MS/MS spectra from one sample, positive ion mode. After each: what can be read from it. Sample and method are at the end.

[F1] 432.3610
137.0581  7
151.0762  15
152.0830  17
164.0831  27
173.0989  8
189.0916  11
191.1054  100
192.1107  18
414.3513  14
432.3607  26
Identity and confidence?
Mass differences fit H2O to 414.3513. No confident formula. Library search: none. RT 7.8 min.

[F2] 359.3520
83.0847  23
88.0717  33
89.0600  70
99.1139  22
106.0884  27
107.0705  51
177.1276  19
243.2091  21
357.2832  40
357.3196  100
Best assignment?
Composition C22H47O3+; not identified further. A better scan would help confirm this. RT 7.8 min.

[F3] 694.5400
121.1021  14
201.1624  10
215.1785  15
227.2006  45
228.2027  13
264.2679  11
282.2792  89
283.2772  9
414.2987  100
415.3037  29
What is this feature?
Ion formula probably C44H72NO5+. Class: Steroids and steroid derivatives. Estimated probability 0.87. RT 8.1 min.
Peak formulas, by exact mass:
- 282.2792 C18H36NO+
- 264.2679 C18H34N+
- 227.2006 C14H27O2+
- 121.1021 C9H13+

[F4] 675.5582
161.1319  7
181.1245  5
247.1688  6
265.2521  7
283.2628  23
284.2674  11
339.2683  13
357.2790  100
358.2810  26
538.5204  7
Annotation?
Ion C42H75O6+, likely [M+H]+ of C42H74O6; structure open. Class: Steroids and steroid derivatives. Estimated probability 0.86. RT 8.1 min.
Candidates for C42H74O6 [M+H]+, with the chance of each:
- CCCCCCC(O)CCCCCCCCCCC(=O)OC1CCC2(C)C(CCC3C2CC(O)C2(C)C(C(C)CCC(=O)O)CCC32)C1 (in silico): 8%
- CCCCCCC(O)CCCCCCCCCCC(=O)OC1CCC2(C)C(C1)CC(O)C1C2CCC2(C)C(C(C)CCC(=O)O)CCC12 (in silico): 6%
- other: 86%
Peak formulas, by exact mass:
- 357.2790 C24H37O2+
- 339.2683 C24H35O+
- 283.2628 C18H35O2+
- 265.2521 C18H33O+
- 247.1688 C16H23O2+
- 161.1319 C12H17+

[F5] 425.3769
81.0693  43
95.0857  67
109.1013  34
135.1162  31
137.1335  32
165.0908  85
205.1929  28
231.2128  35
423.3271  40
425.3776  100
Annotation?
Composition C30H49O+; not identified further. Estimated probability 1.00. RT 8.1 min.
Peak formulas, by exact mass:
- 425.3776 C30H49O+ (precursor)
- 137.1335 C10H17+
- 135.1162 C10H15+
- 109.1013 C8H13+
- 95.0857 C7H11+
- 81.0693 C6H9+

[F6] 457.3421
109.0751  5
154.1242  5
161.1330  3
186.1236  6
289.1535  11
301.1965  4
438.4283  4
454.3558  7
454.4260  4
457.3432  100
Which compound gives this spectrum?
Ion formula probably C24H51NaO4P+. This ion alone may not settle the call. RT 7.9 min.

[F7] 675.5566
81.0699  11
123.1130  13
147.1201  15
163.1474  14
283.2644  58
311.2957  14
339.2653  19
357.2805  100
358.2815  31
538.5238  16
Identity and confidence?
Ion formula probably C42H75O6+. A better scan would help confirm this. RT 8.1 min.

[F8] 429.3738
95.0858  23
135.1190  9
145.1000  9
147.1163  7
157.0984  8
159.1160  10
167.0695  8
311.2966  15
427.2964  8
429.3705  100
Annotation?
Small ions: 95.0858 C7H11+. No confident formula. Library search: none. RT 7.8 min.

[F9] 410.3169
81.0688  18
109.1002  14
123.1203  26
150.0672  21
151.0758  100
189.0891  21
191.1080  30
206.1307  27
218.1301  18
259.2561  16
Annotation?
Small ions: 151.0758 C9H11O2+. No confident formula. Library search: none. RT 7.8 min.

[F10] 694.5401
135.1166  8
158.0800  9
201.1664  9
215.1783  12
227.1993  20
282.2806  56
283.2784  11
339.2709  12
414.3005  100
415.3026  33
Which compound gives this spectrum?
Tentatively CCCCCC=CCC=CCCCCCCCC(=O)OC1CCC2(C)C(CCC3C2CC(O)C2(C)C(C(C)CCC(=O)NCC(=O)O)CCC32)C1 or a related isomer (C44H73NO6, [M+H-H2O]+). RT 8.1 min.

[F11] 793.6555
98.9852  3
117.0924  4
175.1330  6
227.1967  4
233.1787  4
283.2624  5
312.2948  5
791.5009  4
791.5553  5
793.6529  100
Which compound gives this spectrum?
Ion formula probably C48H89O8+. RT 8.0 min.

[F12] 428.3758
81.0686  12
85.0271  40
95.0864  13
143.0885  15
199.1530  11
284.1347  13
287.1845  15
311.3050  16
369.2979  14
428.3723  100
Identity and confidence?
No confident formula. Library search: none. RT 8.0 min.

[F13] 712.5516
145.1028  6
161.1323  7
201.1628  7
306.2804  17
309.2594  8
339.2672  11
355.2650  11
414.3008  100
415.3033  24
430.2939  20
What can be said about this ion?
Ion C44H74NO6+, likely [M+H]+ of C44H73NO6; structure open. Estimated probability 0.79. RT 8.0 min.
Candidates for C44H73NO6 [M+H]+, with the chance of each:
- CCCCCC=CCC=CCCCCCCCC(=O)OC1CCC2(C)C(CCC3C2CC(O)C2(C)C(C(C)CCC(=O)NCC(=O)O)CCC32)C1: 39%
- other: 61%
Peak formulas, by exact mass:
- 414.3008 C26H40NO3+
- 161.1323 C12H17+

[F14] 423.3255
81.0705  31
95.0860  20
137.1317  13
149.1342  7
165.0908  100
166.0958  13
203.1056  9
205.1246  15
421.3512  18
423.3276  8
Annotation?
Composition C29H43O2+; not identified further. A better scan would help confirm this. Estimated probability 0.97. RT 8.1 min.
Candidates, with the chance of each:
- Vatiquinone, CC(C)=CCCC(C)=CCCC(C)=CCCC(C)(O)CCC1=C(C)C(=O)C(C)=C(C)C1=O as [M+H-H2O]+: 30%
- CC(C)=CCCC(C)=CC=CC(C)=CCCC1(C)CCc2c(C)c(O)c(C)c(C)c2O1 as [M+H]+: 17%
- other: 53%
Peak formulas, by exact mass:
- 423.3276 C29H43O2+ (precursor)
- 165.0908 C10H13O2+
- 137.1317 C10H17+
- 95.0860 C7H11+
- 81.0705 C6H9+

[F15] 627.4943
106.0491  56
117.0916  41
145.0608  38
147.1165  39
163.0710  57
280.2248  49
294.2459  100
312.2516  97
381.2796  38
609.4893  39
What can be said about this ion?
Ion formula probably C35H67N2O7+. A better scan would help confirm this. RT 8.1 min.

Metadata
Organism: Homo sapiens
Instrument: maXis
Study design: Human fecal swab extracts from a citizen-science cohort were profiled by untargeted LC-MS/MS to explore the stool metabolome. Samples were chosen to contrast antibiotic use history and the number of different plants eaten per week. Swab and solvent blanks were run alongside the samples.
Extract: 90% ethanol
Material: feces (swab extract)
Project: AMG 500 09202016
Keywords: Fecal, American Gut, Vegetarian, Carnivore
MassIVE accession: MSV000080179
